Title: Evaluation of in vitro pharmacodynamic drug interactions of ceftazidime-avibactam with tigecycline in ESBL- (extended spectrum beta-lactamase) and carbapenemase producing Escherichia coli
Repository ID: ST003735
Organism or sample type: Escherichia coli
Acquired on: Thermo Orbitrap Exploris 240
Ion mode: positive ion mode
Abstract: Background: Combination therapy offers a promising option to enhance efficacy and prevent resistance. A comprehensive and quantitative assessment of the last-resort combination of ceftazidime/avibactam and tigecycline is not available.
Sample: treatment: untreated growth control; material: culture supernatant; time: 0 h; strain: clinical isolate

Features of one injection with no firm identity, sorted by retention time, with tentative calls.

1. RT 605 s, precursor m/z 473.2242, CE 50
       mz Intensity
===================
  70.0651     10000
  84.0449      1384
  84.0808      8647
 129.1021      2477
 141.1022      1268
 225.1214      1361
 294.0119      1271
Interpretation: Likely formula C20H32N4O9 ([M+H]+, ion C20H33N4O9+). Likely class: Polypeptides. Confidence 0.78.
Assigned peaks: 141.1022 C7H13N2O+; 129.1021 C6H13N2O+; 84.0808 C5H10N+; 84.0449 C4H6NO+; 70.0651 C4H8N+

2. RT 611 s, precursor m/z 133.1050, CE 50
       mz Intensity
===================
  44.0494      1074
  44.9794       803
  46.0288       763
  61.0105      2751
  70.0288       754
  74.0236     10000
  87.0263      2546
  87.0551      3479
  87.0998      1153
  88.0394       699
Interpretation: Likely formula C6H13NO2 ([M+H]+, ion C6H14NO2+). The selected precursor is its M+1 isotope peak. Confidence 0.80. The spectrum may be mixed.

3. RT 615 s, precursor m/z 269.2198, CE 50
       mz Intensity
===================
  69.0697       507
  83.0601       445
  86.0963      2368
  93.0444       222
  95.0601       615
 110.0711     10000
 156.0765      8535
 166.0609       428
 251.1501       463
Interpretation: By mass alone: 86.0963 C5H12N+, 69.0697 C5H9+. Possible markers: 86.0963 (leucine or isoleucine immonium). The spectrum may be mixed.

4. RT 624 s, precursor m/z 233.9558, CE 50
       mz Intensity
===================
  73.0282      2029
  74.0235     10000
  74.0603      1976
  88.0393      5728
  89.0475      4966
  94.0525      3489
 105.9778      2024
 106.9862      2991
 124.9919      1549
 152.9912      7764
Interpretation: Unassigned.

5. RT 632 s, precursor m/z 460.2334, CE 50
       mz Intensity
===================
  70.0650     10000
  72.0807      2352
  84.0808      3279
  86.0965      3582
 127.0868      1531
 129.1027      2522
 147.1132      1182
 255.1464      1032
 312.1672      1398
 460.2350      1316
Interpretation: Best ion formula, uncertain: C18H34N7O5S+. Confidence 0.61.
Assigned peaks: 460.2350 C18H34N7O5S+ precursor; 312.1672 C13H22N5O4+ (C5H12N2OS lost); 147.1132 C6H15N2O2+; 129.1027 C6H13N2O+; 127.0868 C6H11N2O+; 86.0965 C5H12N+; 84.0808 C5H10N+; 72.0807 C4H10N+; 70.0650 C4H8N+
Chance of each structure for C18H33N7O5S [M+H]+: CSCCC(N)C(=O)NCC(=O)N1CCCC1C(=O)NC(CCCNC(=N)N)C(=O)O (in silico): 0.15; not listed: 0.85

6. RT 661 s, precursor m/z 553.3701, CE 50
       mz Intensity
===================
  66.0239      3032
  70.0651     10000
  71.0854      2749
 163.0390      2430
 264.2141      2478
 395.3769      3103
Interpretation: By mass alone: 71.0854 C5H11+, 70.0651 C4H8N+. Possible markers: 70.0651 (proline immonium).

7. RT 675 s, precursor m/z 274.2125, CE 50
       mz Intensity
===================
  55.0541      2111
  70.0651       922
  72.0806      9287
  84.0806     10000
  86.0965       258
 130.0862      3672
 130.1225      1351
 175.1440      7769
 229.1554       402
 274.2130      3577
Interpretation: Likely formula C13H27N3O3 ([M+H]+, ion C13H28N3O3+). Confidence 0.88.
Assigned peaks: 274.2130 C13H28N3O3+ precursor; 229.1554 C11H21N2O3+ (C2H7N lost); 175.1440 C8H19N2O2+ (C5H9NO lost); 130.1225 C7H16NO+ (C6H12N2O2 lost); 130.0862 C6H12NO2+ (C7H16N2O lost); 84.0806 C5H10N+ (C8H18N2O3 lost); 72.0806 C4H10N+; 70.0651 C4H8N+; 55.0541 C4H7+
Chance of each structure for C13H27N3O3 [M+H]+: CC(C)C(NC(=O)C(N)CCCCN(C)C)C(=O)O (in silico): 0.20; not listed: 0.80

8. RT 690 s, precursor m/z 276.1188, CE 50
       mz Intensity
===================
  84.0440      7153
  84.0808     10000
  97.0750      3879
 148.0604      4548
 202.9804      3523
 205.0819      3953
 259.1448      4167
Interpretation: Likely formula C10H17N3O6 ([M+H]+, ion C10H18N3O6+). This scan alone may not settle the call. Confidence 0.90.
Assigned peaks: 205.0819 C7H13N2O5+ (C3H5NO lost); 148.0604 C5H10NO4+ (C5H8N2O2 lost); 97.0750 C5H9N2+ (C5H9NO6 lost); 84.0808 C5H10N+ (C5H8N2O6 lost); 84.0440 C4H6NO+ (C6H12N2O5 lost)

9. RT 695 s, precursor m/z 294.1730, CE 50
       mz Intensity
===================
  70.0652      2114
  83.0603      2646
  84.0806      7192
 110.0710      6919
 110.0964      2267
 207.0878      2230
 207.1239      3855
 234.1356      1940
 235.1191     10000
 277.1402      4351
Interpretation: By mass alone: 110.0964 C7H12N+, 110.0710 C5H8N3+, 84.0806 C5H10N+, 83.0603 C4H7N2+, 70.0652 C4H8N+. Possible markers: 110.0710 (histidine immonium), 84.0806 (lysine or pipecolate immonium), 70.0652 (proline immonium). The spectrum may be mixed.

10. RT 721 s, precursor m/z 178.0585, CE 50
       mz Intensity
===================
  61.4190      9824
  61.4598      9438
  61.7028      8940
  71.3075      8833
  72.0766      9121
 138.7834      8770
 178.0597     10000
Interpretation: Ion formula C6H9N3NaO2+; adduct and structure open. This ion alone may not settle the call. Much of the strong signal is not assigned to this ion.

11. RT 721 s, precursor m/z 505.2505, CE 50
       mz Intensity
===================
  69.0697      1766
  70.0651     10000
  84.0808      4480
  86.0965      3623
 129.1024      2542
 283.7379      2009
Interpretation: Likely formula C21H37N5O7S ([M+H]+, ion C21H38N5O7S+). The selected precursor is its M+1 isotope peak. Confidence 0.82.

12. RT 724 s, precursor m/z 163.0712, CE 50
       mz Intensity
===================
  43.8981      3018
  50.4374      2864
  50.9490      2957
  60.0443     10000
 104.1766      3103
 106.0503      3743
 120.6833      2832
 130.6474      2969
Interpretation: Likely formula C5H10N2O4 ([M+H]+, ion C5H11N2O4+). Much of the strong signal is not assigned to this ion.

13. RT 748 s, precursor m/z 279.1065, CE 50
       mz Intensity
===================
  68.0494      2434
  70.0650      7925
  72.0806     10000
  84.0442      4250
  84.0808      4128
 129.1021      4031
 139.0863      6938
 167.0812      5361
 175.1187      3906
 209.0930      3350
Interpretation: By mass alone: 167.0812 C8H11N2O2+, 139.0863 C7H11N2O+, 129.1021 C6H13N2O+, 84.0808 C5H10N+, 84.0442 C4H6NO+, 72.0806 C4H10N+, 70.0650 C4H8N+, 68.0494 C4H6N+. Possible markers: 84.0808 (lysine or pipecolate immonium), 84.0442 (glutamate or glutamine fragment), 70.0650 (proline immonium). The spectrum may be mixed.

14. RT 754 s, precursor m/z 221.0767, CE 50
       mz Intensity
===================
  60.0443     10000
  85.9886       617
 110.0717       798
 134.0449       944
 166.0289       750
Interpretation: Best ion formula, uncertain: C7H13N2O6+. Confidence 0.84.
Assigned peaks: 134.0449 C4H8NO4+ (C3H5NO2 lost); 60.0443 C2H6NO+ (C5H7NO5 lost)
Chance of each structure for C7H12N2O6 [M+H]+: H-ser-asp-oh, NC(CO)C(=O)NC(CC(=O)O)C(=O)O: 0.20; not listed: 0.80

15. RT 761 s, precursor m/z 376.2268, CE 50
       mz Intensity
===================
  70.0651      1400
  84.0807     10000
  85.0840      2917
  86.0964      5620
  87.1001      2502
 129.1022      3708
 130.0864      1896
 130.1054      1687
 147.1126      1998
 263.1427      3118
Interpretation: [M+H]+ of C16H30N4O6; a weak lead is Lys-Ile-Asp, CCC(C)C(NC(=O)C(N)CCCCN)C(=O)NC(CC(=O)O)C(=O)O or something close to it. Likely class: Polypeptides. The selected precursor is its M+1 isotope peak. Confidence 0.51.

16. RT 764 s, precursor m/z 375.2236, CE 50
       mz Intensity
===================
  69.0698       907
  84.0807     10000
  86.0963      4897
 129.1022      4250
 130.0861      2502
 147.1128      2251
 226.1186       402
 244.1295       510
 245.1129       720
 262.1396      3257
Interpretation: Likely formula C16H30N4O6 ([M+H]+, ion C16H31N4O6+). Confidence 1.00.
Assigned peaks: 262.1396 C10H20N3O5+ (C6H11NO lost); 245.1129 C10H17N2O5+ (C6H14N2O lost); 244.1295 C10H18N3O4+ (C6H13NO2 lost); 226.1186 C10H16N3O3+ (C6H15NO3 lost); 147.1128 C6H15N2O2+; 130.0861 C6H12NO2+; 129.1022 C6H13N2O+; 86.0963 C5H12N+; 84.0807 C5H10N+; 69.0698 C5H9+
Chance of each structure for C16H30N4O6 [M+H]+: isoleucylaspartyllysine, CCC(C)C(N)C(=O)NC(CC(=O)O)C(=O)NC(CCCCN)C(=O)O: 0.24; leucylaspartyllysine, CC(C)CC(N)C(=O)NC(CC(=O)O)C(=O)NC(CCCCN)C(=O)O: 0.07; not listed: 0.69

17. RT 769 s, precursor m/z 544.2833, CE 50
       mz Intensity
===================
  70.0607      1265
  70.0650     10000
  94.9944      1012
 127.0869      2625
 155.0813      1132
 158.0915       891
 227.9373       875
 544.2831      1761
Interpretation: By mass alone: 155.0813 C7H11N2O2+, 127.0869 C6H11N2O+, 70.0650 C4H8N+. Possible markers: 70.0650 (proline immonium). Ranked ion formulas (unconfirmed): C29H42N3O5S+ (70% of fragment height).

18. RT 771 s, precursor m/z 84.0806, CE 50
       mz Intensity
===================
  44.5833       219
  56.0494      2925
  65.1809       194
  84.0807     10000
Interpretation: Likely formula C5H9N ([M+H]+, ion C5H10N+). This scan alone may not settle the call. Confidence 0.78.
Assigned peaks: 84.0807 C5H10N+ precursor; 56.0494 C3H6N+ (C2H4 lost)
Chance of each structure for C5H9N [M+H]+: 2-Methylbutyronitrile, CCC(C)C#N: 0.22; not listed: 0.78

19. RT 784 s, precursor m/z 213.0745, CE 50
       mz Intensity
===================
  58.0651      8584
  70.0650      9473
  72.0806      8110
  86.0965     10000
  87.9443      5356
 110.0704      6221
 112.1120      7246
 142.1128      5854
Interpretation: Likely Arginine, NC(N)=NCCCC(N)C(=O)O (C6H14N4O2, [M+K]+). This ion alone may not settle the call. Confidence 0.73.
Assigned peaks: 110.0704 C5H8N3+ (CH6KNO2 lost); 86.0965 C5H12N+ (CH2KN3O2 lost); 72.0806 C4H10N+ (C2H4KN3O2 lost); 70.0650 C4H8N+ (C2H6KN3O2 lost); 58.0651 C3H8N+ (C3H6KN3O2 lost)

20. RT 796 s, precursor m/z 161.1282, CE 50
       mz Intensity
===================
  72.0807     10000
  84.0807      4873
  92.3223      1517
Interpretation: Ion formula C7H17N2O2+; adduct and structure open. Likely class: Carboxylic acids and derivatives. Confidence 1.00.
Assigned peaks: 84.0807 C5H10N+ (C2H7NO2 lost); 72.0807 C4H10N+ (C3H7NO2 lost)

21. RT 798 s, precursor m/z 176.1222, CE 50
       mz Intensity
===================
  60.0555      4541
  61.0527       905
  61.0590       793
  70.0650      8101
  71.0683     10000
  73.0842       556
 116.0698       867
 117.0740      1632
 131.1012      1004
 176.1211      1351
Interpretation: Ion formula C6H15N4O2+; adduct and structure open. Likely class: Carboxylic acids and derivatives. The selected precursor is its M+1 isotope peak. Confidence 0.98.

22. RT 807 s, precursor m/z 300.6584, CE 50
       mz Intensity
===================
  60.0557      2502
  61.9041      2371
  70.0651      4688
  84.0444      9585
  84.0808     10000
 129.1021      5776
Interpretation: By mass alone: 84.0808 C5H10N+, 84.0444 C4H6NO+, 70.0651 C4H8N+. Possible markers: 84.0808 (lysine or pipecolate immonium), 84.0444 (glutamate or glutamine fragment), 70.0651 (proline immonium).

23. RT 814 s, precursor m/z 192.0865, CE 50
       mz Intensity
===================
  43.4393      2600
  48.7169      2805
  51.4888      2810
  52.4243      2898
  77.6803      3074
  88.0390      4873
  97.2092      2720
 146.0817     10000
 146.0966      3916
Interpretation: Likely formula C7H13NO5 ([M+H]+, ion C7H14NO5+). Much of the strong signal is not assigned to this ion.

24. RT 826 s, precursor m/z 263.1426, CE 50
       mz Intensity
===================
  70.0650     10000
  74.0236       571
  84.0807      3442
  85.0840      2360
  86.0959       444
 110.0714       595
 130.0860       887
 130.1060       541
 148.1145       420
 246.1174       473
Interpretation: Likely formula C10H19N3O5 ([M+H]+, ion C10H20N3O5+). The selected precursor is its M+1 isotope peak. Confidence 0.82.

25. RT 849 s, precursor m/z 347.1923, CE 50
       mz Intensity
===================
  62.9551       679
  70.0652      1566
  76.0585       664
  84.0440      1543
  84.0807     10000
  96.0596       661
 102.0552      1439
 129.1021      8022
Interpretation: Likely formula C14H26N4O6 ([M+H]+, ion C14H27N4O6+). Confidence 0.99.
Assigned peaks: 129.1021 C6H13N2O+; 102.0552 C4H8NO2+; 84.0807 C5H10N+; 84.0440 C4H6NO+; 70.0652 C4H8N+
Chance of each structure for C14H26N4O6 [M+H]+: Lys-Glu-Ala, CC(NC(=O)C(CCC(=O)O)NC(=O)C(N)CCCCN)C(=O)O: 0.27; Glu-Lys-Ala, CC(NC(=O)C(CCCCN)NC(=O)C(N)CCC(=O)O)C(=O)O: 0.06; not listed: 0.67

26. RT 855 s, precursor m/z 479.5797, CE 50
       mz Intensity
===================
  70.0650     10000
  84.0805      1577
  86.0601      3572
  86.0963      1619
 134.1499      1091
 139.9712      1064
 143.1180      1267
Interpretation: By mass alone: 143.1180 C7H15N2O+, 86.0963 C5H12N+, 86.0601 C4H8NO+, 84.0805 C5H10N+, 70.0650 C4H8N+. Possible markers: 86.0963 (leucine or isoleucine immonium), 84.0805 (lysine or pipecolate immonium), 70.0650 (proline immonium). The spectrum may be mixed.

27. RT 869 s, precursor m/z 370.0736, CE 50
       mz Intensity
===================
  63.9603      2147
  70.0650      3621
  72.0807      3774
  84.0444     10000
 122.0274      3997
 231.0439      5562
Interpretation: By mass alone: 84.0444 C4H6NO+, 72.0807 C4H10N+, 70.0650 C4H8N+. Possible markers: 84.0444 (glutamate or glutamine fragment), 70.0650 (proline immonium). Ranked ion formulas (unconfirmed): C21H13N3O2P+ (89% of fragment height).

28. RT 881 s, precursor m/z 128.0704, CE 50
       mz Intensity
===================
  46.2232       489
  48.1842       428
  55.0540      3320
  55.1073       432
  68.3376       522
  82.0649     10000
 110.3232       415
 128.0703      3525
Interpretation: Ion formula C6H10NO2+; adduct and structure open. Confidence 1.00.
Assigned peaks: 128.0703 C6H10NO2+ precursor; 82.0649 C5H8N+ (CH2O2 lost); 55.0540 C4H7+ (C2H3NO2 lost)
Chance of each structure: O=C(O)C1=NCCCC1 as [M+H]+: 0.31; Isoguvacine, O=C(O)C1=CCNCC1 as [M+H]+: 0.07; O=C(O)C1CCC(O)CN1 as [M+H-H2O]+: 0.04; 4-Methylene-proline, C=C1CNC(C(=O)O)C1 as [M+H]+: 0.04; not listed: 0.54

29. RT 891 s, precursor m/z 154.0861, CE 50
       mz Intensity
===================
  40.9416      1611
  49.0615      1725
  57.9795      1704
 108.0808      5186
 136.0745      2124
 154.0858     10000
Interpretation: Likely formula C8H11NO2 ([M+H]+, ion C8H12NO2+).

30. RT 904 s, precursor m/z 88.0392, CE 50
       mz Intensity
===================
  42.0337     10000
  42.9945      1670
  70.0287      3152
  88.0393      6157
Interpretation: Likely formula C3H5NO2 ([M+H]+, ion C3H6NO2+). Confidence 0.83.
Assigned peaks: 88.0393 C3H6NO2+ precursor; 70.0287 C3H4NO+ (H2O lost); 42.0337 C2H4N+ (CH2O2 lost)
Chance of each structure for C3H5NO2 [M+H]+: Dehydroalanine, C=C(N)C(=O)O: 0.20; Pyruvamide, CC(=O)C(N)=O: 0.04; 2-iminiopropanoate, CC(=N)C(=O)O: 0.04; not listed: 0.72

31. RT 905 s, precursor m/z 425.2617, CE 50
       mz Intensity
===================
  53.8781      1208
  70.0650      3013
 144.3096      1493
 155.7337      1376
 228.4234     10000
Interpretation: Ion formula C18H33N8O4+; adduct and structure open. This scan alone may not settle the call. Much of the strong signal is not assigned to this ion.

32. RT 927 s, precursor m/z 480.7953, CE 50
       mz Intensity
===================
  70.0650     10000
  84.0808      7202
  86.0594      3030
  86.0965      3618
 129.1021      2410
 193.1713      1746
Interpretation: By mass alone: 129.1021 C6H13N2O+, 86.0965 C5H12N+, 84.0808 C5H10N+, 70.0650 C4H8N+. Possible markers: 86.0965 (leucine or isoleucine immonium), 84.0808 (lysine or pipecolate immonium), 70.0650 (proline immonium).

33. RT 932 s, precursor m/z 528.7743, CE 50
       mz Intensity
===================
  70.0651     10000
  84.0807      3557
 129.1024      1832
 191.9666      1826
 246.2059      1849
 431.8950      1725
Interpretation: By mass alone: 129.1024 C6H13N2O+, 84.0807 C5H10N+, 70.0651 C4H8N+. Possible markers: 84.0807 (lysine or pipecolate immonium), 70.0651 (proline immonium).

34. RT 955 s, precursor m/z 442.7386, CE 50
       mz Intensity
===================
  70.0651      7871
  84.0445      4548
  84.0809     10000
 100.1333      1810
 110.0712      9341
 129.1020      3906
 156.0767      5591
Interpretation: By mass alone: 156.0767 C6H10N3O2+, 129.1020 C6H13N2O+, 110.0712 C5H8N3+, 84.0809 C5H10N+, 84.0445 C4H6NO+, 70.0651 C4H8N+. Possible markers: 110.0712 (histidine immonium), 84.0809 (lysine or pipecolate immonium), 84.0445 (glutamate or glutamine fragment).
